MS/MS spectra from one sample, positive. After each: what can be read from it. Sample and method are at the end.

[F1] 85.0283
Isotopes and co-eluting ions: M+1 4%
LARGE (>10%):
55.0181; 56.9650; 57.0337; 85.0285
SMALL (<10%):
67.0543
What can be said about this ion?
Composition C4H5O2+; not identified further. Elutes at 4.8 min. Collision energy 60.

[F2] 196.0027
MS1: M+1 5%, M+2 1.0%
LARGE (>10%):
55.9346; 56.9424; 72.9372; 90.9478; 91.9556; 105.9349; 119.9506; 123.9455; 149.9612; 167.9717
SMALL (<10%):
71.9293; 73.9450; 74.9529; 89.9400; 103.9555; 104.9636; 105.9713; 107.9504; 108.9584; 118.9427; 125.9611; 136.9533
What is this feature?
Reads as inorganic or metal-containing ion. Elutes at 4.8 min. Collision energy 60.

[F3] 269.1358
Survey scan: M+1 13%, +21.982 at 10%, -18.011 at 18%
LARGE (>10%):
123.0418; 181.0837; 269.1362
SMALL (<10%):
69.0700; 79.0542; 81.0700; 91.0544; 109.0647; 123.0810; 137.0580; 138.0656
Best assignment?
Ion formula probably C12H22NaO5+. Elutes at 4.8 min. Collision energy 60.
Peak assignments: 269.1362: C12H22NaO5+ (precursor) | 181.0837: C8H14NaO3+ loss of C4H8O2 | 123.0810: C8H11O+ | 123.0418: C5H8NaO2+ | 81.0700: C6H9+

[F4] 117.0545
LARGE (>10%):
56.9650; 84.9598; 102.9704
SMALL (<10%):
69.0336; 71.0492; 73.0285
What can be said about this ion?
Composition C5H9O3+; not identified further. A better scan would help confirm this. Much of the strong signal is not assigned to this ion. The spectrum may be mixed. Elutes at 4.8 min. Collision energy 60.

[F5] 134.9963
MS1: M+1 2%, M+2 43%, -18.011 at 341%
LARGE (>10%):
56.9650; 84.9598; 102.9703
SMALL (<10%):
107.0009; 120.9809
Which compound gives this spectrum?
Likely calcium adduct ion: CaC2H7O4+. Elutes at 4.9 min. Collision energy 60.

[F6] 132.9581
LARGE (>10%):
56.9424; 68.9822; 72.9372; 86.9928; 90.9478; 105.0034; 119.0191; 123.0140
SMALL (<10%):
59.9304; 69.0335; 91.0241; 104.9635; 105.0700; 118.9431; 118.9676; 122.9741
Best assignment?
No confident formula. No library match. The spectrum may be mixed. Elutes at 4.9 min. Collision energy 60.

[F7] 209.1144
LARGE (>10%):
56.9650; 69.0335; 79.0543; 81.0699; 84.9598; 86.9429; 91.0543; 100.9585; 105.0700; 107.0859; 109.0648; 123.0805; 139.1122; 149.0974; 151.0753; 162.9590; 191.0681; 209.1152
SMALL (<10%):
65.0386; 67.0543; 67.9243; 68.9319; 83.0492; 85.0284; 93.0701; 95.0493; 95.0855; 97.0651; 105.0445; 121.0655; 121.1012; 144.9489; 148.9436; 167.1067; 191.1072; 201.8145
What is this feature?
Ion formula probably C10H18NaO3+. A better scan would help confirm this. The spectrum may be mixed. Elutes at 4.9 min. Collision energy 60.

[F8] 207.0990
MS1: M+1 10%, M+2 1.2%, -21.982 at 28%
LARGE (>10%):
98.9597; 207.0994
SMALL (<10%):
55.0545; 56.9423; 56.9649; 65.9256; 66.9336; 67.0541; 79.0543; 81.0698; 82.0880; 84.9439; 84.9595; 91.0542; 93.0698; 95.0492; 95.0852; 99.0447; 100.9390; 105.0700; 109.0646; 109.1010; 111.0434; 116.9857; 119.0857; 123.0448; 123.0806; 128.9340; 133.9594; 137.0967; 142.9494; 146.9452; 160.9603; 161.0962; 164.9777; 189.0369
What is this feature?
Ion formula probably C10H16NaO3+. Elutes at 4.9 min. Collision energy 60.

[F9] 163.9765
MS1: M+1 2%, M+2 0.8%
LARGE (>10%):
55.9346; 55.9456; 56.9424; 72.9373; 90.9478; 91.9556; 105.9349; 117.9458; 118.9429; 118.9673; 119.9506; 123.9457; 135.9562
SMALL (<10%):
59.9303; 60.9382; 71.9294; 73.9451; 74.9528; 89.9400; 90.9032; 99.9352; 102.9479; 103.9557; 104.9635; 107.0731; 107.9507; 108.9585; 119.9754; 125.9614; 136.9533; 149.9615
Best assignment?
Reads as inorganic or metal-containing ion. Elutes at 4.9 min. Collision energy 60.

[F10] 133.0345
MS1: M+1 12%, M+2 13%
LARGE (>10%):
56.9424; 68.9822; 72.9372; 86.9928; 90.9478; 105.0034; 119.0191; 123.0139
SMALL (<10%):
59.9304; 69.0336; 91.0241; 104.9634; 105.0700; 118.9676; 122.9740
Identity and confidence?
Likely magnesium adduct ion: MgC3H9O4+. Elutes at 4.9 min. Collision energy 60.

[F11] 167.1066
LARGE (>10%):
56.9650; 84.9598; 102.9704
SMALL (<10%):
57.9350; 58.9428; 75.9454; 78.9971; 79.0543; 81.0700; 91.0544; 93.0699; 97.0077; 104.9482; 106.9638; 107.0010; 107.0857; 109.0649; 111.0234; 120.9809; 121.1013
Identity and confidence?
C10H15O2+; most likely C10H14O2 as [M+H]+. No structure assigned. Much of the strong signal is not assigned to this ion. The spectrum may be mixed. Elutes at 4.9 min. Collision energy 60.

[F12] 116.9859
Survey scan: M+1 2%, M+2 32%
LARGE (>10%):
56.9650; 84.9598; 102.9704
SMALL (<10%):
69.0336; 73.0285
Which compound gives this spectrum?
Reads as inorganic or metal-containing ion. Elutes at 4.9 min. Collision energy 60.

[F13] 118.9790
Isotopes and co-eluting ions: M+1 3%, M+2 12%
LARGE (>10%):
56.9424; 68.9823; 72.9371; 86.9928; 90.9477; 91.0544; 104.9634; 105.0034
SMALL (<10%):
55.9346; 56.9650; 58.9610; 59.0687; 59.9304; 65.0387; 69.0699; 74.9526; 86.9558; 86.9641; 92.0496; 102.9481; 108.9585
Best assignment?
Mass differences fit C2H4 to 90.9477, C2H6O to 72.9371. No confident formula. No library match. Elutes at 4.9 min. Collision energy 60.

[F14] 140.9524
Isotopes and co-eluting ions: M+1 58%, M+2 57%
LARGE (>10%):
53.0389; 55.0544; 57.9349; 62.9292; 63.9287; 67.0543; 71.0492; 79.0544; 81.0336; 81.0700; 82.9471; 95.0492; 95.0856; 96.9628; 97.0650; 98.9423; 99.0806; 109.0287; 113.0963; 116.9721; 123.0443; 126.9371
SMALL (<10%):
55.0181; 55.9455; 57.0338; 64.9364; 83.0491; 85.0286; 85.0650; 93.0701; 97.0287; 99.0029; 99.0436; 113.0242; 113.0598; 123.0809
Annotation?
Mass differences fit C2H2O to 98.9423, CO2 to 96.9628. No confident formula. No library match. Elutes at 4.9 min. Collision energy 60.

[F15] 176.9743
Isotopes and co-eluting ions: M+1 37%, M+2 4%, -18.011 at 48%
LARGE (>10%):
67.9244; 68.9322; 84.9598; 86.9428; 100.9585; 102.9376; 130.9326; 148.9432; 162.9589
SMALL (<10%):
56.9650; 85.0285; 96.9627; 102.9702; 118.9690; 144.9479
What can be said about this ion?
Reads as inorganic or metal-containing ion. Elutes at 4.9 min. Collision energy 60.

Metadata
Organism or sample type: Cormus domestica
MS platform: Thermo Q Exactive Orbitrap
Preparation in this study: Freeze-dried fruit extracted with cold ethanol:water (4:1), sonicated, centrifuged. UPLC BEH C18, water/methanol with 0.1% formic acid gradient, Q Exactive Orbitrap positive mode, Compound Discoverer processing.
Sample metadata: material: fruit; method: positive mode, data-dependent top5 MS2; extract: ethanol:water 4:1; time: T3 (ripening stage 3); chromatography: Reversed phase; ACQUITY UPLC BEH C18 (100 x 2.1mm,1.7um)
Study: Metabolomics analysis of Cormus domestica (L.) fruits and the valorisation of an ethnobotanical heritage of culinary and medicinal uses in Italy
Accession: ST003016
